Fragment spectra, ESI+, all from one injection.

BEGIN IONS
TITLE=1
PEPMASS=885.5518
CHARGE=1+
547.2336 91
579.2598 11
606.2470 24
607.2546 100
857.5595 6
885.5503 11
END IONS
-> Peaks explained: 857.5595 C54H73N4O5+, 607.2546 C35H35N4O6+, 579.2598 C34H35N4O5+, 547.2336 C33H31N4O4+. Tentatively Pheophytin-b, C=Cc1c(C)c2cc3nc(c4c5[nH]c(cc6nc(cc1[nH]2)C(C=O)=C6CC)c(C)c5C(=O)C4C(=O)OC)C(CCC(=O)OCC=C(C)CCCC(C)CCCC(C)CCCC(C)C)C3C or a related isomer (C55H72N4O6, [M+H]+). Retention time: 503 s.
Possible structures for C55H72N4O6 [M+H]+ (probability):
- Pheophytin-b, C=Cc1c(C)c2cc3nc(c4c5[nH]c(cc6nc(cc1[nH]2)C(C=O)=C6CC)c(C)c5C(=O)C4C(=O)OC)C(CCC(=O)OCC=C(C)CCCC(C)CCCC(C)CCCC(C)C)C3C: 0.67
- not listed: 0.33

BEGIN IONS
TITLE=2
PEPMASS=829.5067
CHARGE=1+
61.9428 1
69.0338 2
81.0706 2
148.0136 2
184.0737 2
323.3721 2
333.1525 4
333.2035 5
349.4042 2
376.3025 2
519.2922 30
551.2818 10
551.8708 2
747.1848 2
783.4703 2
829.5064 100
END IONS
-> Ion formula probably C42H73N2O14+. Another ion of the same compound would help confirm this. Retention time: 509 s.

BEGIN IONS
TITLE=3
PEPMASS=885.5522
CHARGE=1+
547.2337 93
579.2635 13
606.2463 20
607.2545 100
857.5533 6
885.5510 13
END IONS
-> Fragment formulas: 607.2545 C35H35N4O6+, 547.2337 C33H31N4O4+. Tentatively Pheophytin-b, C=Cc1c(C)c2cc3nc(c4c5[nH]c(cc6nc(cc1[nH]2)C(C=O)=C6CC)c(C)c5C(=O)C4C(=O)OC)C(CCC(=O)OCC=C(C)CCCC(C)CCCC(C)CCCC(C)C)C3C or a related isomer (C55H72N4O6, [M+H]+). Likely class: Tetrapyrroles and derivatives. Retention time: 509 s.
Possible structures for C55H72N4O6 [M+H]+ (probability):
- Pheophytin-b, C=Cc1c(C)c2cc3nc(c4c5[nH]c(cc6nc(cc1[nH]2)C(C=O)=C6CC)c(C)c5C(=O)C4C(=O)OC)C(CCC(=O)OCC=C(C)CCCC(C)CCCC(C)CCCC(C)C)C3C: 0.67
- not listed: 0.33

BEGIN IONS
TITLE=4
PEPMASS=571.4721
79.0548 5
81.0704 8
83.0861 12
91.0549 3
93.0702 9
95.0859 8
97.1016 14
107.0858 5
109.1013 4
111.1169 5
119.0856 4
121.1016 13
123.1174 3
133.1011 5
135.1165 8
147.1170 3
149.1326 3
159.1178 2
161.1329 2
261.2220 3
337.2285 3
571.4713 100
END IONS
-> Assigned ions: 121.1016 C9H13+, 97.1016 C7H13+. Ion formula probably C37H63O4+. Retention time: 512 s.

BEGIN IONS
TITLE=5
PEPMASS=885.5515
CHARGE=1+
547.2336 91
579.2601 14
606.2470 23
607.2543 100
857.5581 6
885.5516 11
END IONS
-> Main product ions: 607.2543 C35H35N4O6+, 579.2601 C34H35N4O5+, 547.2336 C33H31N4O4+. Tentatively Pheophytin-b, C=Cc1c(C)c2cc3nc(c4c5[nH]c(cc6nc(cc1[nH]2)C(C=O)=C6CC)c(C)c5C(=O)C4C(=O)OC)C(CCC(=O)OCC=C(C)CCCC(C)CCCC(C)CCCC(C)C)C3C or a related isomer (C55H72N4O6, [M+H]+). Likely class: Tetrapyrroles and derivatives. Retention time: 507 s.
Possible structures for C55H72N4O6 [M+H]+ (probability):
- Pheophytin-b, C=Cc1c(C)c2cc3nc(c4c5[nH]c(cc6nc(cc1[nH]2)C(C=O)=C6CC)c(C)c5C(=O)C4C(=O)OC)C(CCC(=O)OCC=C(C)CCCC(C)CCCC(C)CCCC(C)C)C3C: 0.67
- not listed: 0.33

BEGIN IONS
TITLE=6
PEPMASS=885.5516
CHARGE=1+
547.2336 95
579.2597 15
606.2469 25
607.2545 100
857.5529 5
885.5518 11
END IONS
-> Fragments: 607.2545 C35H35N4O6+, 547.2336 C33H31N4O4+. Tentatively Pheophytin-b, C=Cc1c(C)c2cc3nc(c4c5[nH]c(cc6nc(cc1[nH]2)C(C=O)=C6CC)c(C)c5C(=O)C4C(=O)OC)C(CCC(=O)OCC=C(C)CCCC(C)CCCC(C)CCCC(C)C)C3C or a related isomer (C55H72N4O6, [M+H]+). Likely class: Tetrapyrroles and derivatives. Retention time: 505 s.
Possible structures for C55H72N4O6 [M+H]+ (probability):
- Pheophytin-b, C=Cc1c(C)c2cc3nc(c4c5[nH]c(cc6nc(cc1[nH]2)C(C=O)=C6CC)c(C)c5C(=O)C4C(=O)OC)C(CCC(=O)OCC=C(C)CCCC(C)CCCC(C)CCCC(C)C)C3C: 0.67
- not listed: 0.33

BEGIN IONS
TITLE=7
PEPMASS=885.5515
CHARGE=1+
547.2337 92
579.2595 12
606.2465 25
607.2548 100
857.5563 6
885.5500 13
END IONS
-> Peaks explained: 607.2548 C35H35N4O6+, 579.2595 C34H35N4O5+, 547.2337 C33H31N4O4+. Tentatively Pheophytin-b, C=Cc1c(C)c2cc3nc(c4c5[nH]c(cc6nc(cc1[nH]2)C(C=O)=C6CC)c(C)c5C(=O)C4C(=O)OC)C(CCC(=O)OCC=C(C)CCCC(C)CCCC(C)CCCC(C)C)C3C or a related isomer (C55H72N4O6, [M+H]+). Likely class: Tetrapyrroles and derivatives. Retention time: 506 s.
Possible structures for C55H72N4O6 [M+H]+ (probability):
- Pheophytin-b, C=Cc1c(C)c2cc3nc(c4c5[nH]c(cc6nc(cc1[nH]2)C(C=O)=C6CC)c(C)c5C(=O)C4C(=O)OC)C(CCC(=O)OCC=C(C)CCCC(C)CCCC(C)CCCC(C)C)C3C: 0.67
- not listed: 0.33

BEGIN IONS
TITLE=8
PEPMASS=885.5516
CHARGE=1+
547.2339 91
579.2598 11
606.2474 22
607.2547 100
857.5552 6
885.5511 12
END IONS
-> Main product ions: 857.5552 C54H73N4O5+, 607.2547 C35H35N4O6+, 579.2598 C34H35N4O5+, 547.2339 C33H31N4O4+. Tentatively Pheophytin-b, C=Cc1c(C)c2cc3nc(c4c5[nH]c(cc6nc(cc1[nH]2)C(C=O)=C6CC)c(C)c5C(=O)C4C(=O)OC)C(CCC(=O)OCC=C(C)CCCC(C)CCCC(C)CCCC(C)C)C3C or a related isomer (C55H72N4O6, [M+H]+). Likely class: Tetrapyrroles and derivatives. Retention time: 504 s.
Possible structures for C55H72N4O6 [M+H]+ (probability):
- Pheophytin-b, C=Cc1c(C)c2cc3nc(c4c5[nH]c(cc6nc(cc1[nH]2)C(C=O)=C6CC)c(C)c5C(=O)C4C(=O)OC)C(CCC(=O)OCC=C(C)CCCC(C)CCCC(C)CCCC(C)C)C3C: 0.67
- not listed: 0.33

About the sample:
Source: Siderasis fuscata
MS platform: Orbitrap Fusion
Study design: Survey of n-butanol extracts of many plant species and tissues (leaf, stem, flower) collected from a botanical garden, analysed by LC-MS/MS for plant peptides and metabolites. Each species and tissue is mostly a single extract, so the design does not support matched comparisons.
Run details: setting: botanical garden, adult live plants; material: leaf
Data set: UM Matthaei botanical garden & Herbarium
